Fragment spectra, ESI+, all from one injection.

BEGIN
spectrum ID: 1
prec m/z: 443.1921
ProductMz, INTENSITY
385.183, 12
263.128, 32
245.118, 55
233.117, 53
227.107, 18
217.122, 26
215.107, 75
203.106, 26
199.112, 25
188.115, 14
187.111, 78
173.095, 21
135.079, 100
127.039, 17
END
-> Mass differences fit C6H12O6 to 263.128. Fragment formulas: 245.118 C15H17O3+, 215.107 C14H15O2+, 187.111 C13H15O+. Likely formula C21H30O10 ([M+H]+, ion C21H31O10+). Confidence 0.97. RT = 3.3 min.
Ranked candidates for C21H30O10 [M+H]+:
CC(C=CC1(O)C(C)=CC(=O)CC1(C)COC1OC(CO)C(O)C(O)C1O)=CC(=O)O: 0.08
CC(C=CC1(O)C(COC2OC(CO)C(O)C(O)C2O)=CC(=O)CC1(C)C)=CC(=O)O: 0.05
none of these: 0.87

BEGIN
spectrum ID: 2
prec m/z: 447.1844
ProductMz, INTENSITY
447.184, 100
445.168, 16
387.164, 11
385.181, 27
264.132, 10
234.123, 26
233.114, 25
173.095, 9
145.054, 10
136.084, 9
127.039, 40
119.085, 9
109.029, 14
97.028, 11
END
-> By mass alone: 127.039 C6H7O3+, 109.029 C6H5O2+, 97.028 C5H5O2+. RT = 3.3 min

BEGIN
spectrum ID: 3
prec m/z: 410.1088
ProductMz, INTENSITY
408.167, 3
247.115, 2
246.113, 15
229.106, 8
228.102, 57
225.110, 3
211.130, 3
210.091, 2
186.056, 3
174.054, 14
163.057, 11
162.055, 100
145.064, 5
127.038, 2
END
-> Assigned ions: 246.113 C14H16NO3+, 228.102 C14H14NO2+, 174.054 C10H8NO2+, 162.055 C9H8NO2+. Likely formula C18H19NO10 ([M+H]+, ion C18H20NO10+). Confidence 0.77. RT = 3.4 min.
Ranked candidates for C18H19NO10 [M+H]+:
O=C(O)CC(=O)OCC1OC(Oc2cccc3ccc(O)nc23)C(O)C(O)C1O (in silico): 0.12
none of these: 0.88

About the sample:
Source given for the study: food metagenome
Mass spectrometer: maXis
Extract: ethanol
Method: dilution 1x
Data set: GFOP - Food - Plate16 fruit/veg
